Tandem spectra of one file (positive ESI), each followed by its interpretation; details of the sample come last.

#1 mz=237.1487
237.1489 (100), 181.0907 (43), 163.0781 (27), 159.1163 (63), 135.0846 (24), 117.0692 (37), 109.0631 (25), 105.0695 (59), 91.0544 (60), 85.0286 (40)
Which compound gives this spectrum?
Likely formula C14H20O3 ([M+H]+, ion C14H21O3+). Elutes at 7.3 min.

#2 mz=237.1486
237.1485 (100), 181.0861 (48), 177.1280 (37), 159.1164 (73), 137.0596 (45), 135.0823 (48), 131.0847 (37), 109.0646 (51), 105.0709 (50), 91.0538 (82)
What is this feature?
Composition C14H21O3+; not identified further. Elutes at 7.3 min.

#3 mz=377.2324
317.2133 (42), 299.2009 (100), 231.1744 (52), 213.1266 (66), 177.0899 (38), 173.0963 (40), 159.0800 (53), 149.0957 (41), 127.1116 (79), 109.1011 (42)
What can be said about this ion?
Likely formula C22H32O5 ([M+H]+, ion C22H33O5+). Estimated probability 0.82. Elutes at 7.3 min.
Annotated peaks: m/z 299.2009 C20H27O2+ | m/z 231.1744 C16H23O+ | m/z 213.1266 C15H17O+ | m/z 173.0963 C12H13O+ | m/z 159.0800 C11H11O+ | m/z 149.0957 C10H13O+ | m/z 127.1116 C8H15O+ | m/z 109.1011 C8H13+

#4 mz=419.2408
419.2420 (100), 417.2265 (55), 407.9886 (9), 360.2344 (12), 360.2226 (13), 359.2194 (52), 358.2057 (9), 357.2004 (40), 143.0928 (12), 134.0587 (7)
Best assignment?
Composition C22H36NaO6+; not identified further. Elutes at 7.3 min.

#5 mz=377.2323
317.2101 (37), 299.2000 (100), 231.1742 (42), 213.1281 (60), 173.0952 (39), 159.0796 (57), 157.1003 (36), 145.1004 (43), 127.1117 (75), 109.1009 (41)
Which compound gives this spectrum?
Likely formula C22H32O5 ([M+H]+, ion C22H33O5+). Estimated probability 0.81. Elutes at 7.3 min.
Annotated peaks: m/z 317.2101 C20H29O3+ | m/z 299.2000 C20H27O2+ | m/z 231.1742 C16H23O+ | m/z 213.1281 C15H17O+ | m/z 173.0952 C12H13O+ | m/z 159.0796 C11H11O+ | m/z 157.1003 C12H13+ | m/z 145.1004 C11H13+ | m/z 127.1117 C8H15O+ | m/z 109.1009 C8H13+

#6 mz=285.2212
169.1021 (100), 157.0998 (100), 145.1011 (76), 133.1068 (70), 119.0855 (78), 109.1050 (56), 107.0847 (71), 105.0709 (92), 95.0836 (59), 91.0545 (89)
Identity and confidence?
Composition C20H29O+; not identified further. Elutes at 7.4 min.

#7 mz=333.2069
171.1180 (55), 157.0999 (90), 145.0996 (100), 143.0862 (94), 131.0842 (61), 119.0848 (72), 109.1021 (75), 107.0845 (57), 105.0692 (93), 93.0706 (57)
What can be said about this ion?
Best ion formula, uncertain: C20H29O4+. Estimated probability 0.86. Elutes at 7.4 min.
Annotated peaks: m/z 143.0862 C11H11+ | m/z 119.0848 C9H11+ | m/z 109.1021 C8H13+ | m/z 107.0845 C8H11+ | m/z 105.0692 C8H9+ | m/z 93.0706 C7H9+

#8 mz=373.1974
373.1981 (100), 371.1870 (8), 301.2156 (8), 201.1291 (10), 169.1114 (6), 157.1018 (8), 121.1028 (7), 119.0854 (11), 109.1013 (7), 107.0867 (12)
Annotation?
Composition C20H30NaO5+; not identified further. Elutes at 7.4 min.

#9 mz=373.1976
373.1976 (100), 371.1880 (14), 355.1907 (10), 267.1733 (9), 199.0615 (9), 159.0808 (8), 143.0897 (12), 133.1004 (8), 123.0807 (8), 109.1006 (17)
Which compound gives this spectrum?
[M+Na]+ of C20H30O5; best candidate, uncertain: Andrographolide, C=C1CCC2C(C)(CO)C(O)CCC2(C)C1CC=C1C(=O)OCC1O. Elutes at 7.4 min.

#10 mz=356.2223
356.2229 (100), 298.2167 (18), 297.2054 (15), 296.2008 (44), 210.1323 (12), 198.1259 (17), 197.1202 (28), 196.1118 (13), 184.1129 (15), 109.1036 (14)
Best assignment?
Best ion formula, uncertain: C22H30NO3+. Estimated probability 0.85. Elutes at 7.4 min.
Annotated peaks: m/z 356.2229 C22H30NO3+ (precursor) | m/z 298.2167 C20H28NO+ | m/z 296.2008 C20H26NO+ | m/z 197.1202 C14H15N+• | m/z 196.1118 C14H14N+ | m/z 184.1129 C13H14N+

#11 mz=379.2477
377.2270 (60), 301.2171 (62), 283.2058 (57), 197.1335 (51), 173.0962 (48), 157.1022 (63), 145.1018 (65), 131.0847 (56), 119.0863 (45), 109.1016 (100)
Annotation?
Likely formula C22H34O5 ([M+H]+, ion C22H35O5+). Estimated probability 0.74. Elutes at 7.4 min.
Annotated peaks: m/z 301.2171 C20H29O2+ | m/z 283.2058 C20H27O+ | m/z 197.1335 C15H17+ | m/z 173.0962 C12H13O+ | m/z 145.1018 C11H13+ | m/z 131.0847 C10H11+ | m/z 119.0863 C9H11+ | m/z 109.1016 C8H13+

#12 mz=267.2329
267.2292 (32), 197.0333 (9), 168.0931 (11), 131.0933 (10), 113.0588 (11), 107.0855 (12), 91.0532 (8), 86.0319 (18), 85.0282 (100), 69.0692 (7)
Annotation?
Best ion formula, uncertain: C17H31O2+. A better scan would help confirm this. Estimated probability 0.85. Elutes at 7.5 min.
Ranked candidates for C17H30O2 [M+H]+: Hydroprene, CCOC(=O)C=C(C)C=CCC(C)CCCC(C)C: 0.33 | not listed: 0.67
Annotated peaks: m/z 267.2292 C17H31O2+ (precursor) | m/z 113.0588 C6H9O2+ | m/z 107.0855 C8H11+ | m/z 85.0282 C4H5O2+ | m/z 69.0692 C5H9+

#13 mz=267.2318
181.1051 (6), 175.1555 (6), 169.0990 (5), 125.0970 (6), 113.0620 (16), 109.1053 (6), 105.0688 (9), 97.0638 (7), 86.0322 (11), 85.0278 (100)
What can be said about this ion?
Best ion formula, uncertain: C17H31O2+. Estimated probability 0.87. Elutes at 7.5 min.
Ranked candidates for C17H30O2 [M+H]+: Hydroprene, CCOC(=O)C=C(C)C=CCC(C)CCCC(C)C: 0.46 | not listed: 0.54
Annotated peaks: m/z 125.0970 C8H13O+ | m/z 97.0638 C6H9O+ | m/z 85.0278 C4H5O2+

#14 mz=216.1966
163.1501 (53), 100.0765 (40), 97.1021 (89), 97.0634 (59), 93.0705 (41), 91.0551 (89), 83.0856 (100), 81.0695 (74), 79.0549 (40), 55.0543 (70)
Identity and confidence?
Best ion formula, uncertain: C12H26NO2+. Elutes at 7.5 min.

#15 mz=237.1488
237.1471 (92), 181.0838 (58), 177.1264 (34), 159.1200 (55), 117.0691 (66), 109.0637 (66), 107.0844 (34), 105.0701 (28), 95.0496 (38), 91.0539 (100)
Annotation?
Composition C14H21O3+; not identified further. A better scan would help confirm this. Elutes at 7.5 min.

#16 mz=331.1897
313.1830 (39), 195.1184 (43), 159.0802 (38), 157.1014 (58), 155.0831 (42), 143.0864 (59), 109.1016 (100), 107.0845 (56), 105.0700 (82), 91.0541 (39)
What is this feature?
Likely formula C20H26O4 ([M+H]+, ion C20H27O4+). Estimated probability 0.71. Elutes at 7.5 min.
Annotated peaks: m/z 159.0802 C11H11O+ | m/z 157.1014 C12H13+ | m/z 143.0864 C11H11+ | m/z 109.1016 C8H13+ | m/z 107.0845 C8H11+ | m/z 105.0700 C8H9+ | m/z 91.0541 C7H7+

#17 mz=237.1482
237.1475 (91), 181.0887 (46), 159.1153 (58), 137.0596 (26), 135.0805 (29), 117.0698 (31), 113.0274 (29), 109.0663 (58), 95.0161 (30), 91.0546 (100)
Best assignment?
Composition C14H21O3+; not identified further. A better scan would help confirm this. Elutes at 7.6 min.

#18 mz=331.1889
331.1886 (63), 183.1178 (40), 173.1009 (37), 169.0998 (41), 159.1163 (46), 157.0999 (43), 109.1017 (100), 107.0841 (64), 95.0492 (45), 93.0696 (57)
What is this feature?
Likely formula C20H26O4 ([M+H]+, ion C20H27O4+). Elutes at 7.6 min.

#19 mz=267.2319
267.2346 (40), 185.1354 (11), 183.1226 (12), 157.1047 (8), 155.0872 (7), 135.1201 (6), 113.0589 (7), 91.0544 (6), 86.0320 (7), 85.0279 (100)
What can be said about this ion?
Best ion formula, uncertain: C17H31O2+. Class: Prenol lipids. Estimated probability 0.87. Elutes at 7.6 min.
Ranked candidates for C17H30O2 [M+H]+: Hydroprene, CCOC(=O)C=C(C)C=CCC(C)CCCC(C)C: 0.46 | not listed: 0.54
Annotated peaks: m/z 267.2346 C17H31O2+ (precursor) | m/z 113.0589 C6H9O2+ | m/z 91.0544 C7H7+ | m/z 85.0279 C4H5O2+

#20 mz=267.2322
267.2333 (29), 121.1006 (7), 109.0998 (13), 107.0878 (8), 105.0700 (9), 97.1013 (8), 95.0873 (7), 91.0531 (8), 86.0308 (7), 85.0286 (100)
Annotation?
Best ion formula, uncertain: C17H31O2+. Estimated probability 0.73. Elutes at 7.6 min.
Ranked candidates for C17H30O2 [M+H]+: Hydroprene, CCOC(=O)C=C(C)C=CCC(C)CCCC(C)C: 0.46 | not listed: 0.54
Annotated peaks: m/z 267.2333 C17H31O2+ (precursor) | m/z 121.1006 C9H13+ | m/z 105.0700 C8H9+ | m/z 97.1013 C7H13+ | m/z 85.0286 C4H5O2+

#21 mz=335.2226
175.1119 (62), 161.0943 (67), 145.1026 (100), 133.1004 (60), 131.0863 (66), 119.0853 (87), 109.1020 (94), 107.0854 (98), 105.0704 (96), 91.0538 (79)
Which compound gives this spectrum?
Likely formula C20H30O4 ([M+H]+, ion C20H31O4+). Estimated probability 0.84. Elutes at 7.6 min.
Annotated peaks: m/z 175.1119 C12H15O+ | m/z 133.1004 C10H13+ | m/z 131.0863 C10H11+ | m/z 119.0853 C9H11+ | m/z 109.1020 C8H13+ | m/z 107.0854 C8H11+ | m/z 105.0704 C8H9+ | m/z 91.0538 C7H7+

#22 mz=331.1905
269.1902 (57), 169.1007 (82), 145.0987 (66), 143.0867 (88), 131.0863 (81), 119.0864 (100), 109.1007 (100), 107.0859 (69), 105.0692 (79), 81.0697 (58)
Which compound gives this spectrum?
Likely formula C20H26O4 ([M+H]+, ion C20H27O4+). Estimated probability 0.80. Elutes at 7.6 min.
Annotated peaks: m/z 269.1902 C19H25O+ | m/z 169.1007 C13H13+ | m/z 131.0863 C10H11+ | m/z 119.0864 C9H11+ | m/z 109.1007 C8H13+ | m/z 107.0859 C8H11+ | m/z 105.0692 C8H9+ | m/z 81.0697 C6H9+

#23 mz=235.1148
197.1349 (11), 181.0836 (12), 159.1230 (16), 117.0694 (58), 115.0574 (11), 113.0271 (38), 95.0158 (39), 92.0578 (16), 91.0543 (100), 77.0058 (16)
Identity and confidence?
Mass differences fit 3 H2O to 181.0836. By mass alone: 117.0694 C9H9+, 91.0543 C7H7+. Possible markers: 91.0543 (benzyl or tropylium). Elutes at 7.6 min.

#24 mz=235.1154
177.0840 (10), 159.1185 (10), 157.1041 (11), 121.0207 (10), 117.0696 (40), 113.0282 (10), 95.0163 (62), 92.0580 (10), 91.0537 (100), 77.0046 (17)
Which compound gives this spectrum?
By mass alone: 117.0696 C9H9+, 91.0537 C7H7+. Possible markers: 91.0537 (benzyl or tropylium). Elutes at 7.6 min.

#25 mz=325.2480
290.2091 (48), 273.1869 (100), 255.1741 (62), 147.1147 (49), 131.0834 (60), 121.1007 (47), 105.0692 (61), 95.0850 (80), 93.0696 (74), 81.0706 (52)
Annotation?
Best ion formula, uncertain: C18H33N2O3+. Estimated probability 0.59. Elutes at 7.7 min.
Annotated peaks: m/z 121.1007 C9H13+ | m/z 105.0692 C8H9+ | m/z 95.0850 C7H11+ | m/z 93.0696 C7H9+ | m/z 81.0706 C6H9+

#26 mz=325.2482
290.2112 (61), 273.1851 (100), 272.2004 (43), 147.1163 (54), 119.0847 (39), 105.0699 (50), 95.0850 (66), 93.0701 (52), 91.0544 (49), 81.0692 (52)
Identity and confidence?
Formula candidates: C18H33N2O3+, score 0.77. The first would be C18H32N2O3 as [M+H]+. If C18H33N2O3+: fragments: 290.2112 C18H28NO2+, 272.2004 C18H26NO+, 147.1163 C11H15+, 119.0847 C9H11+, 105.0699 C8H9+, 95.0850 C7H11+, 93.0701 C7H9+, 91.0544 C7H7+, 81.0692 C6H9+. Mass differences fit H2O + NH3 to 290.2112. Elutes at 7.7 min.

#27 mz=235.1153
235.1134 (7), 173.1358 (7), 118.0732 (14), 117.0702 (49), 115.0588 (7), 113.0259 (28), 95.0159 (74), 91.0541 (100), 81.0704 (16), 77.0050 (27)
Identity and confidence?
By mass alone: 117.0702 C9H9+, 91.0541 C7H7+, 81.0704 C6H9+. Possible markers: 91.0541 (benzyl or tropylium). Elutes at 7.7 min.

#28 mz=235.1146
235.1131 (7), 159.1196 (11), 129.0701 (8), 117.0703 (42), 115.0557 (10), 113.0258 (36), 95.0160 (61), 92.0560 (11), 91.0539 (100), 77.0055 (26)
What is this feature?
By mass alone: 129.0701 C10H9+, 117.0703 C9H9+, 91.0539 C7H7+. Possible markers: 91.0539 (benzyl or tropylium). Elutes at 7.7 min.

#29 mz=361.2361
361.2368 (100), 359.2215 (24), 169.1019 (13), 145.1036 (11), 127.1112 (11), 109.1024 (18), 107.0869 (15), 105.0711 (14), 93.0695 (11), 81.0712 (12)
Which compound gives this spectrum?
Composition C22H33O4+; not identified further. Elutes at 7.7 min.

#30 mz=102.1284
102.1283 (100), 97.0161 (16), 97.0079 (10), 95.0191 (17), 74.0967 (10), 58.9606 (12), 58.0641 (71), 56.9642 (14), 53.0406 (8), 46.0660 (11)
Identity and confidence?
Mass differences fit C2H4 to 74.0967, C4H8 to 46.0660. By mass alone: 74.0967 C4H12N+, 46.0660 C2H8N+. Elutes at 7.8 min.

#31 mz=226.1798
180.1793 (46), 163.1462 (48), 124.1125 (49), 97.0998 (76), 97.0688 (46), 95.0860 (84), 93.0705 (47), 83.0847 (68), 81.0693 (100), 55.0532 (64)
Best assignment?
Composition C13H24NO2+; not identified further. Elutes at 7.8 min.

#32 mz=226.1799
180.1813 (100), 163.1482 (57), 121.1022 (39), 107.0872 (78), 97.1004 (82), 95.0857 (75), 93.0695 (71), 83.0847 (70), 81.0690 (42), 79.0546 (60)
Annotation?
By mass alone: 163.1482 C12H19+, 97.1004 C7H13+, 95.0857 C7H11+, 93.0695 C7H9+, 83.0847 C6H11+, 81.0690 C6H9+, 79.0546 C6H7+. Elutes at 7.8 min.

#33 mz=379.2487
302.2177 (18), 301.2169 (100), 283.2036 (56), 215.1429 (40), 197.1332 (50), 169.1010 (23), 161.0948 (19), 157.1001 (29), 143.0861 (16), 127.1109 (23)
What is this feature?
Likely formula C22H34O5 ([M+H]+, ion C22H35O5+). Estimated probability 0.78. Elutes at 7.8 min.
Annotated peaks: m/z 301.2169 C20H29O2+ | m/z 215.1429 C15H19O+ | m/z 197.1332 C15H17+ | m/z 169.1010 C13H13+ | m/z 143.0861 C11H11+ | m/z 127.1109 C8H15O+

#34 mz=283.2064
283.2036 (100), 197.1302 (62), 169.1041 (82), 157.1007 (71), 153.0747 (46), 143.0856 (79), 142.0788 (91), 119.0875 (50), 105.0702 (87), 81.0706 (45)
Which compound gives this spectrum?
By mass alone: 157.1007 C12H13+, 143.0856 C11H11+, 105.0702 C8H9+, 81.0706 C6H9+. Elutes at 7.8 min.

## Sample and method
Sample origin: Dictyotales
Mass spectrometer: UHPLC-ESI-MS qTof
Preparation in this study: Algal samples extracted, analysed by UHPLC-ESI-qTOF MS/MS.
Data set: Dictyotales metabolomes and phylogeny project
